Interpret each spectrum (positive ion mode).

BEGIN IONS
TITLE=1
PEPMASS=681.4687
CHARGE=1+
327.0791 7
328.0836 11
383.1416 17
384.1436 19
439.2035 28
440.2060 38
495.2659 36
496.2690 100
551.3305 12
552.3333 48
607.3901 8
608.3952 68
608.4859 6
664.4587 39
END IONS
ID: Candidate ion formulas, none certain: C37H65N2O9+ (52% of fragment height). Observed at 13.1 min.

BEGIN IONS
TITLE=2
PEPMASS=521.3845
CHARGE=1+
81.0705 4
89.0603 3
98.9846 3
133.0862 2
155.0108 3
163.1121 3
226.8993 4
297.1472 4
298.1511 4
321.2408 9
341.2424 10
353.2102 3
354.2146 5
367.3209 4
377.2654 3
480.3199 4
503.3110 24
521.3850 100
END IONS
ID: Fragments with one fitting formula: 163.1121 C11H15O+, 133.0862 C6H13O3+, 89.0603 C4H9O2+, 81.0705 C6H9+. Observed at 10.7 min.

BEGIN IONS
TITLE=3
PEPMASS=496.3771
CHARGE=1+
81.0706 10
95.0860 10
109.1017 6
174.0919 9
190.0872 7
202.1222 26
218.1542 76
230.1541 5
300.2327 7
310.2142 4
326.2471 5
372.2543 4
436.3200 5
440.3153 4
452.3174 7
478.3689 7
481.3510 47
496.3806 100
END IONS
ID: Fragments with one fitting formula: 109.1017 C8H13+, 95.0860 C7H11+, 81.0706 C6H9+. Observed at 10.9 min.

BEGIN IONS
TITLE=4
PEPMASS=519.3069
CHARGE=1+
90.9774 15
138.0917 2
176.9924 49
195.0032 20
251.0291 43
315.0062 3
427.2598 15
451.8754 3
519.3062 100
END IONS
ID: Tentatively the lipid LPG O-18:1 (C24H49O8P, [M+Na]+). Observed at 13.8 min.
Fragment ions: 519.3062 = C24H49NaO8P+ (precursor); 427.2598 = C21H41NaO5P+ (C3H8O3 lost); 251.0291 = C6H13NaO7P+; 195.0032 = C3H9NaO6P+; 176.9924 = C3H7NaO5P+

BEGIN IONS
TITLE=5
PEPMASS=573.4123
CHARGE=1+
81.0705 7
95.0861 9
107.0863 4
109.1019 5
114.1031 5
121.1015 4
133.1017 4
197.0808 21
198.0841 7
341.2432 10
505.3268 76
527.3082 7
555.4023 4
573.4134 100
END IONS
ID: Fragments with one fitting formula: 114.1031 C5H12N3+, 109.1019 C8H13+, 95.0861 C7H11+, 81.0705 C6H9+. Observed at 10.7 min.

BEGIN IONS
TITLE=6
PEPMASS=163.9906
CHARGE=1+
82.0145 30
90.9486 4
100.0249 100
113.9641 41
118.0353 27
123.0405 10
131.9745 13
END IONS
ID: Reads as iron adduct ion (FeC5H6N3+). Observed at 13.9 min.

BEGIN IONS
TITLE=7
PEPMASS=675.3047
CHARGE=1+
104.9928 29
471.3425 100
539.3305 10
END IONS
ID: No confident match or formula. Observed at 12.0 min.

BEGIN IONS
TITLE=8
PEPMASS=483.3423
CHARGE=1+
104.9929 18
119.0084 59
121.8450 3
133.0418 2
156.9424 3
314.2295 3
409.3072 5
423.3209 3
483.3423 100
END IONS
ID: Candidate ion formulas, none certain: C28H52O2PS+ (75% of fragment height). Observed at 11.7 min.

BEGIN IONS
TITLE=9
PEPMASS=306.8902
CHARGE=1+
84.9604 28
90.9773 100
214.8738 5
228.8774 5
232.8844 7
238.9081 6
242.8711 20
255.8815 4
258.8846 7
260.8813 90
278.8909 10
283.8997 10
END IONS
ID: Reads as inorganic or metal-containing ion. Observed at 13.8 min.

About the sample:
Organism or sample type: Mus musculus
Mass spectrometer: Q Exactive
Preparation in this study: Fecal samples extracted with methanol-water (4:1) with sulfadimethoxine internal standard; reverse-phase C18 LC-MS on Q Exactive, positive electrospray.
Run details: method: C18 reverse phase, positive ESI, Q Exactive; material: feces; health: healthy; treatment: normal chow diet (control); extract: methanol-water (4:1); time: day 75
Title: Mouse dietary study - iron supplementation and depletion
Keywords: Dietary study, iron, metals
MassIVE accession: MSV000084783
